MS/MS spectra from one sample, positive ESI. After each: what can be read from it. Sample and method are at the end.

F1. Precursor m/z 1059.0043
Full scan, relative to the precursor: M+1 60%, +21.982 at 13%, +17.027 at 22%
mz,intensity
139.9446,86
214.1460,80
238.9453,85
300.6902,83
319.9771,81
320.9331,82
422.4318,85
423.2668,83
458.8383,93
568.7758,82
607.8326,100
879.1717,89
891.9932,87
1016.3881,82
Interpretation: Tentative composition C68H132NO6+. A better scan would help confirm this. Some main peaks are unassigned, so the spectrum may be mixed. Retention 1318 s. CE 30.

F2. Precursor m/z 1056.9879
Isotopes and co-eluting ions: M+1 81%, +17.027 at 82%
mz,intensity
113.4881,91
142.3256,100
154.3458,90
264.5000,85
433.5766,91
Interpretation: Tentative composition C68H130NO6+. A better scan would help confirm this. Some main peaks are unassigned, so the spectrum may be mixed. Retention 1318 s. CE 30.

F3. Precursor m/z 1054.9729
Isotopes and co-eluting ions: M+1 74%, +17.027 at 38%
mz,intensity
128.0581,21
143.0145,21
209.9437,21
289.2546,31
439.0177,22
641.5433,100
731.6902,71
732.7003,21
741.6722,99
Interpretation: Tentative composition C68H128NO6+. A better scan would help confirm this. Retention 1318 s. CE 30.

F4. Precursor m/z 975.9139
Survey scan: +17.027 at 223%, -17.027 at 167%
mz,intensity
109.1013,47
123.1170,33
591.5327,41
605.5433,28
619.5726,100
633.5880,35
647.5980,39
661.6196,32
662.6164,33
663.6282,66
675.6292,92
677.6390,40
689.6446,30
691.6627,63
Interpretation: Tentative composition C62H120NO6+. What was isolated is the M+1 isotope of that ion. Retention 1318 s. CE 30.

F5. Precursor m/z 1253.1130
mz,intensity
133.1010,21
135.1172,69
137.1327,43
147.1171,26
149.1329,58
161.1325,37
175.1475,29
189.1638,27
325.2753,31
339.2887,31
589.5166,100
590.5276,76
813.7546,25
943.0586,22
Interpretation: Fragments with one fitting formula: 161.1325 C12H17+, 133.1010 C10H13+. Formula: undetermined. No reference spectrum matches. Retention 1318 s. CE 30.

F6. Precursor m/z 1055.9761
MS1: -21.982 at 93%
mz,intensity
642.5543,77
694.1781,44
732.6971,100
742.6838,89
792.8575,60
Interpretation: Tentative composition C68H128NO6+. Retention 1318 s. CE 30.

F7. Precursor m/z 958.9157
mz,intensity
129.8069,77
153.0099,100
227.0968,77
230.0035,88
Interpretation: Tentative composition C62H120NO5+. This ion alone may not settle the call. Some main peaks are unassigned, so the spectrum may be mixed. The spectrum may be mixed. Retention 1318 s. CE 30.

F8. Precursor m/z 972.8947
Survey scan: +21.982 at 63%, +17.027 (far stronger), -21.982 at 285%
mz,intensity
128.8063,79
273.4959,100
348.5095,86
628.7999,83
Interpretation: Tentative composition C62H118NO6+. A better scan would help confirm this. Some main peaks are unassigned, so the spectrum may be mixed. Retention 1319 s. CE 30.

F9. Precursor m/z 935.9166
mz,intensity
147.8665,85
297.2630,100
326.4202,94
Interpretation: Tentative composition C60H120NO5+. What was isolated is the M+1 isotope of that ion. The spectrum may be mixed. Retention 1319 s. CE 30.

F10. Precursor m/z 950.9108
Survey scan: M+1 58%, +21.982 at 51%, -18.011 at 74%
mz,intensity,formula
593.5485,100,C38H73O4+
649.6069,88,
663.6252,58,C43H83O4+
691.6613,46,
Interpretation: Tentative composition C60H120NO6+. Retention 1319 s. CE 30.

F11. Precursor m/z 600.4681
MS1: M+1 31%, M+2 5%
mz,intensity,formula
85.9939,12,
89.0595,100,C4H9O2+
133.0855,74,C6H13O3+
177.1126,22,C8H17O4+
354.0705,10,
375.0728,11,
402.7084,10,
415.2580,16,
586.6973,12,
Interpretation: Tentatively Polidocanol, CCCCCCCCCCCCOCCOCCOCCOCCOCCOCCOCCOCCOCCO or a related isomer (C30H62O10, [M+NH4]+). Likely class: Organooxygen compounds. (p = 0.70). Retention 1319 s. CE 30.
Possible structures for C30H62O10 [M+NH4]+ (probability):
Polidocanol, CCCCCCCCCCCCOCCOCCOCCOCCOCCOCCOCCOCCOCCO, p=0.70
something else, p=0.30

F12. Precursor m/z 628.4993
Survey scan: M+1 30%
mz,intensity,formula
89.0595,100,C4H9O2+
116.9038,14,
133.0856,92,C6H13O3+
139.1632,18,
177.1115,20,C8H17O4+
177.8801,16,
195.8850,17,
455.0523,16,
493.9615,16,
573.7910,15,
Interpretation: Tentative composition C32H70NO10+. A better scan would help confirm this. (p = 0.70). Retention 1319 s. CE 30.
Possible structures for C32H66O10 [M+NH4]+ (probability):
CCCCCCCCCCCCCCOCCOCCOCCOCCOCCOCCOCCOCCOCCO, p=0.18
CCCCCCCCOCCOCCOCCOCCOCCOCCOCCOCCOCCOCCCCCC, p=0.04
CCCCCCCOCCOCCOCCOCCOCCOCCOCCOCCOCCOCCCCCCC, p=0.03
something else, p=0.75

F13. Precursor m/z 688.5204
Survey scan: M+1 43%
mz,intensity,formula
89.0597,96,C4H9O2+
115.8567,23,
118.9370,22,
133.0861,100,C6H13O3+
135.9324,24,
177.1125,26,C8H17O4+
346.2995,23,
489.8318,24,
551.1583,28,
Interpretation: C34H74NO12+; most likely C34H70O12 as [M+NH4]+. No structure assigned. A better scan would help confirm this. (p = 0.74). Retention 1319 s. CE 30.
Possible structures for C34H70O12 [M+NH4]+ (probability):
CCCCCCCCCCCCOCCOCCOCCOCCOCCOCCOCCOCCOCCOCCOCCO, p=0.28
CCCCCCOCCOCCOCCOCCOCCOCCOCCOCCOCCOCCOCCOCCCCCC, p=0.06
CCCCCCCOCCOCCOCCOCCOCCOCCOCCOCCOCCOCCOCCOCCCCC, p=0.06
CCCCCCCCCOCCOCCOCCOCCOCCOCCOCCOCCOCCOCCOCCOCCC, p=0.03
something else, p=0.57

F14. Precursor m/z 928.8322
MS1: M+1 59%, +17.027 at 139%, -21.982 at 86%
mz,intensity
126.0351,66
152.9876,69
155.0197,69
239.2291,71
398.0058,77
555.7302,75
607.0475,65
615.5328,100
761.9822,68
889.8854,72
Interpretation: C59H110NO6+; most likely C59H106O6 as [M+NH4]+. No structure assigned. Some main peaks are unassigned, so the spectrum may be mixed. Retention 1320 s. CE 30.

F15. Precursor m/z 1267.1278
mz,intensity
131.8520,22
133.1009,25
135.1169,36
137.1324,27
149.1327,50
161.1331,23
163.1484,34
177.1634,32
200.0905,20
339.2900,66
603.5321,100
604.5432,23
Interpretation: Fragments with one fitting formula: 137.1324 C10H17+, 135.1169 C10H15+, 133.1009 C10H13+. Formula: undetermined. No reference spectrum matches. Retention 1320 s. CE 30.

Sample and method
Species: Caenorhabditis elegans
Acquired on: Thermo Orbitrap ID-X Tribrid
Sample metadata: method: positive mode lipidomics, C18; time: day 1 adult; genotype: wild type; medium: NGM plates with OP50, 51 mM NaCl; material: whole worms (day 1 adults); chromatography: Reversed phase; Thermo Accucore Vanquish C18+ UHPLC (100 x 2.1mm, 1.5um)
Dataset: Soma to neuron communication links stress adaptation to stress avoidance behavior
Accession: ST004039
